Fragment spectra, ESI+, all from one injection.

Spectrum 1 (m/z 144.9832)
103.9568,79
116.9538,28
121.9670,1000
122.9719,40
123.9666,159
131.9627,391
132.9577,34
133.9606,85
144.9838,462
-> Likely inorganic or metal-containing ion. Elutes at 572 s.

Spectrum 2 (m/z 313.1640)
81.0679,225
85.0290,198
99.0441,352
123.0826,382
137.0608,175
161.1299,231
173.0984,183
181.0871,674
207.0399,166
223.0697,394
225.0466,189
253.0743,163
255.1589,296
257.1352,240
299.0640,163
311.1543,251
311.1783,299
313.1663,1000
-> Ion formula probably C16H25O6+. The call may need more than this one scan. Much of the strong signal is not assigned to this ion. Elutes at 572 s.

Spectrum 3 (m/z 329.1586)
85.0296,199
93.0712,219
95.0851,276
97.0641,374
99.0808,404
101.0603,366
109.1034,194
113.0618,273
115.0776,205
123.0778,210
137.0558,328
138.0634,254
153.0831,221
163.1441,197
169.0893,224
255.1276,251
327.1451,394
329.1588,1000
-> Ion formula probably C14H26NaO7+. This ion alone may not settle the call. Much of the strong signal is not assigned to this ion. Elutes at 575 s.

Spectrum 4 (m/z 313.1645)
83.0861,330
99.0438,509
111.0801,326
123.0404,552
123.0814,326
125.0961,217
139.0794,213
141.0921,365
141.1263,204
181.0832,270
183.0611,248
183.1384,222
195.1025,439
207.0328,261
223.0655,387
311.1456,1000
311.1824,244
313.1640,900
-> Ion formula probably C16H25O6+. A better scan would help confirm this. Much of the strong signal is not assigned to this ion. Elutes at 576 s.

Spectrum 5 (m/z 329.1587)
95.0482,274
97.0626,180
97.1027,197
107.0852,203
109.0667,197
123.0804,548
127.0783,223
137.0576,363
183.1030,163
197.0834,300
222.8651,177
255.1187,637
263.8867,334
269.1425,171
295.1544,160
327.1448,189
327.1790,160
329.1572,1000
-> Ion formula probably C14H26NaO7+. This ion alone may not settle the call. Elutes at 576 s.

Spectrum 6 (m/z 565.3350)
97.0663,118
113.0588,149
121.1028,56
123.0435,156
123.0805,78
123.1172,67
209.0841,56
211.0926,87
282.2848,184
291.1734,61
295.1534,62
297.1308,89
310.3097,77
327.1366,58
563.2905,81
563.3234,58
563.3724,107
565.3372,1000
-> Small ions: 123.1172 C9H15+. No confident formula. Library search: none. Elutes at 578 s.

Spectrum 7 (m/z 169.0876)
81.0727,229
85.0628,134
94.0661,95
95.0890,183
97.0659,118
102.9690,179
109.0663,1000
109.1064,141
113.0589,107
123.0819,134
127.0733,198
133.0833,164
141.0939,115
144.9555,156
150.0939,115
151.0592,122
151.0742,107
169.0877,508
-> Neutral losses: CH2O2 to 123.0819, C2H4O2 to 109.0663. Small ions: 97.0659 C6H9O+, 94.0661 C6H8N+. No confident formula. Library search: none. Elutes at 579 s.

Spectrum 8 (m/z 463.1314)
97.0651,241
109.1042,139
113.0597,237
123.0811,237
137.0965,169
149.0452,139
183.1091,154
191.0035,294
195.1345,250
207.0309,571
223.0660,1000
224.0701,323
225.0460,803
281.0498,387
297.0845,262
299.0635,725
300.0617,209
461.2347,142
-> Small ions: 123.0811 C8H11O+. No confident formula. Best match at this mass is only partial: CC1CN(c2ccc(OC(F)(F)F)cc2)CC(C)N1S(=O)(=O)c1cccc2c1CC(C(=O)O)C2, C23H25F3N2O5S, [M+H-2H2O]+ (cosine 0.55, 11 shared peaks). Elutes at 581 s.

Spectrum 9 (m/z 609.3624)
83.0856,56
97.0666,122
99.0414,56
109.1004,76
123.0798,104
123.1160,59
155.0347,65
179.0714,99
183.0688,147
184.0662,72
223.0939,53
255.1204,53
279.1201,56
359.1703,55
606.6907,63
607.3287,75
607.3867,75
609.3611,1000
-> Ion formula probably C31H54NaO10+. A better scan would help confirm this. Elutes at 582 s.

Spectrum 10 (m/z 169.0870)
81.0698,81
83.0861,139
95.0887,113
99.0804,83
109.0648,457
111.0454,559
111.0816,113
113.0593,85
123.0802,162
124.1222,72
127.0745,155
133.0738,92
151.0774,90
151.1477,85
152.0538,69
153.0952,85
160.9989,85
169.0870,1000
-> Composition C9H13O3+; not identified further. A better scan would help confirm this. Elutes at 582 s.

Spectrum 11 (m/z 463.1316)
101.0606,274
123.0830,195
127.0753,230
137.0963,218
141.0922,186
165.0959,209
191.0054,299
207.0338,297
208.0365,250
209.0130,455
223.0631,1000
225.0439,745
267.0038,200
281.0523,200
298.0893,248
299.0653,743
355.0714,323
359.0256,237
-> Small ions: 141.0922 C8H13O2+, 101.0606 C5H9O2+. No confident formula. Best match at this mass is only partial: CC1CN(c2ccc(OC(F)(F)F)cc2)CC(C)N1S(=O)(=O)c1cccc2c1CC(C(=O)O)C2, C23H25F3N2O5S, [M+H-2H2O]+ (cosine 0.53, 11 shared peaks). Elutes at 583 s.

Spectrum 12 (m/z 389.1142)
99.0437,126 = C5H7O2+
101.0611,145
123.0808,97 = C8H11O+
149.0414,166 = C9H9S+
167.0582,255 = C9H8N2Na+
191.0012,184 = C6H7O5S+
195.0999,115 = C9H16NaO3+
207.0348,337 = C10H9NO2S+•
208.0324,101
209.0123,165
223.0660,1000 = C11H13NO2S+•
224.0654,160
225.0451,681 = C11H10N2NaS+
226.0459,92
281.0570,119 = C10H14N2NaO4S+
285.0116,104
299.0633,374
387.2030,377
-> Ion formula probably C17H22N2NaO5S+. Elutes at 584 s.

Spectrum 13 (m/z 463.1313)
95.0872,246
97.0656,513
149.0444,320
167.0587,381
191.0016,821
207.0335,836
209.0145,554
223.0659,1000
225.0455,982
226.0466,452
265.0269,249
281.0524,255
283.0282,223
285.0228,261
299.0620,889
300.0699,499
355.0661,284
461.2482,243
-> Small ions: 97.0656 C6H9O+. No confident formula. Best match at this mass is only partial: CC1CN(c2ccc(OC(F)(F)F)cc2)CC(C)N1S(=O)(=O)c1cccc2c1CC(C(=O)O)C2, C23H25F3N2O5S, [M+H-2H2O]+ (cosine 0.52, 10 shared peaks). Elutes at 585 s.

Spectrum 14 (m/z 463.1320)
113.0598,234 = C6H9O2+
121.0660,198
123.0821,213 = C5H12FO2+
167.0530,183
191.0029,421 = C9H5NO2S+•
207.0335,730
208.0339,300
209.0114,219
223.0648,1000
224.0684,183
225.0435,940
226.0439,264
248.9870,208
266.9970,258
281.0560,589
283.0368,187
297.0836,313
299.0643,819
-> Ion formula probably C23H22F3N2O3S+. Elutes at 586 s.

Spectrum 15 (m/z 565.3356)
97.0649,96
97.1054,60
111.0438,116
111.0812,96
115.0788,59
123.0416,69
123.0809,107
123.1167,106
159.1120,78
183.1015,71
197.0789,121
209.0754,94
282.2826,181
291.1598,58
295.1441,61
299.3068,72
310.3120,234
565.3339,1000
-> Small ions: 123.1167 C9H15+, 111.0812 C7H11O+. No confident formula. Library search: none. Elutes at 588 s.

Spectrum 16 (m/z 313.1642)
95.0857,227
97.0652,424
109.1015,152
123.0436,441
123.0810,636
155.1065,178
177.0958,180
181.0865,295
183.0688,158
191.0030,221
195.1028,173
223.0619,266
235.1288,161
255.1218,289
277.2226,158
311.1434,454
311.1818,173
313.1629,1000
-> Ion formula probably C16H25O6+. A better scan would help confirm this. Elutes at 588 s.

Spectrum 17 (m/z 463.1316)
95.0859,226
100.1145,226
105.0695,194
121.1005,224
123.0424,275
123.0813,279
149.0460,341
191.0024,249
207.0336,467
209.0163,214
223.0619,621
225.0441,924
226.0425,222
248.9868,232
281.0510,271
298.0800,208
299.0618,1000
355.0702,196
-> Small ions: 123.0813 C8H11O+, 105.0695 C8H9+, 95.0859 C7H11+. No confident formula. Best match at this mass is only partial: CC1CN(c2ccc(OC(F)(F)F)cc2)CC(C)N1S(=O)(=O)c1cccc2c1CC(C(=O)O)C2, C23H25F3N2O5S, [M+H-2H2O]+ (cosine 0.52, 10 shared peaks). Elutes at 589 s.

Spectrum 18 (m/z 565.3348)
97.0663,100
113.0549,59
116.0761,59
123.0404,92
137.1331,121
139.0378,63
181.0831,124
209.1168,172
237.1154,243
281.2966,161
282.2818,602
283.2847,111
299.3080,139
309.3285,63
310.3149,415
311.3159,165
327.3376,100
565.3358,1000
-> Small ions: 137.1331 C10H17+. No confident formula. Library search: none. Elutes at 589 s.

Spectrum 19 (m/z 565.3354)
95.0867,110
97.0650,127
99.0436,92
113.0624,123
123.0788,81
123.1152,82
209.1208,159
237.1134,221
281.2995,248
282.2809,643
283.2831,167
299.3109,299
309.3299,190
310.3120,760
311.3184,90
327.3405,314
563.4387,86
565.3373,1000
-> Small ions: 95.0867 C7H11+. No confident formula. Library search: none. Elutes at 590 s.

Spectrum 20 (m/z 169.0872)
81.0536,108
81.0699,219 = C6H9+
95.0847,134 = C7H11+
97.1028,105
109.0657,1000 = C7H9O+
109.0997,151
111.0434,369 = C6H7O2+
111.0804,335 = C7H11O+
123.0820,537
124.0855,193
127.0781,85
132.9940,85
135.0456,88
151.0415,125
151.0612,94
151.1485,111
153.0582,77
169.0873,810 = precursor
-> Composition C9H13O3+; not identified further. A better scan would help confirm this. Elutes at 590 s.
Candidates for C9H12O3 [M+H]+, with the chance of each: 2-acetyl-5-methylcyclohexane-1,3-dione, CC(=O)C1C(=O)CC(C)CC1=O (0.10); 2-methyl-2-(2-oxopropyl)cyclopentane-1,3-dione, CC(=O)CC1(C)C(=O)CCC1=O (0.07); 2-acetyl-2-methylcyclohexane-1,4-dione, CC(=O)C1(C)CC(=O)CCC1=O (0.06); 2-acetyl-4-hydroxy-3,4-dimethylcyclopent-2-en-1-one, CC(=O)C1=C(C)C(C)(O)CC1=O (0.06); something else (0.71)

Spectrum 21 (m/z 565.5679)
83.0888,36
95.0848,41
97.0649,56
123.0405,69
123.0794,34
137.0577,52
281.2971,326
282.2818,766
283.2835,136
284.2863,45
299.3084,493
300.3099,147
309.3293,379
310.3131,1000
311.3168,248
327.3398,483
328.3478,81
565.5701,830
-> Ion formula probably C36H73N2O2+. A better scan would help confirm this. Elutes at 592 s.

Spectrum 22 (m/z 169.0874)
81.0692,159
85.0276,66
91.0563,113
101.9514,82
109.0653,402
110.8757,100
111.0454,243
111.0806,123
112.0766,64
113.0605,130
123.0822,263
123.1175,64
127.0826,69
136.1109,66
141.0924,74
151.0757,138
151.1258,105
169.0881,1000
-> Neutral losses: H2O to 151.0757, CO to 141.0924, CH2O2 to 123.0822, C2H4O2 to 109.0653. Small ions: 113.0605 C6H9O2+, 112.0766 C6H10NO+, 109.0653 C7H9O+. No confident formula. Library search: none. Elutes at 593 s.

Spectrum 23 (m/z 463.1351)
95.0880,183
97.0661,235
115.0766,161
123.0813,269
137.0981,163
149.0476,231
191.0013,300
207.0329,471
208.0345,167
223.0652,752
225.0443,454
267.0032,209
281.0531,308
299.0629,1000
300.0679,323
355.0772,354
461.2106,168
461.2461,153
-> Small ions: 123.0813 C8H11O+. No confident formula. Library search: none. Elutes at 594 s.

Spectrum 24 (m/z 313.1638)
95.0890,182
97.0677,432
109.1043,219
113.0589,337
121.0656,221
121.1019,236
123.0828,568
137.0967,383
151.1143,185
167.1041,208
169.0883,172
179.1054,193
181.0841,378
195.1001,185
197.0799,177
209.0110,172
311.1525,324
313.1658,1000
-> Ion formula probably C16H25O6+. A better scan would help confirm this. Much of the strong signal is not assigned to this ion. Elutes at 595 s.

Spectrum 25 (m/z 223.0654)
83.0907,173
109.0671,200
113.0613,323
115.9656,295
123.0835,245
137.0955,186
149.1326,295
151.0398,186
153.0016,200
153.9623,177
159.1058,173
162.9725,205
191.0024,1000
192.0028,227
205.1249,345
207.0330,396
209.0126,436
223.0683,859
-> No confident formula. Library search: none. Elutes at 596 s.

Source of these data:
Organism: Eggerthella lenta
Acquired on: maXis
Preparation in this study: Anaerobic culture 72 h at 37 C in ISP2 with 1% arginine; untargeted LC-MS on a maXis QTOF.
Sample: time: 72 h; setting: anaerobic, 37 C; method: maXis; strain: DSM2243DSMZ; medium: ISP2 with 1% arginine
Dataset: UCSF E lenta cultures of 30 isolates
Keywords: culture
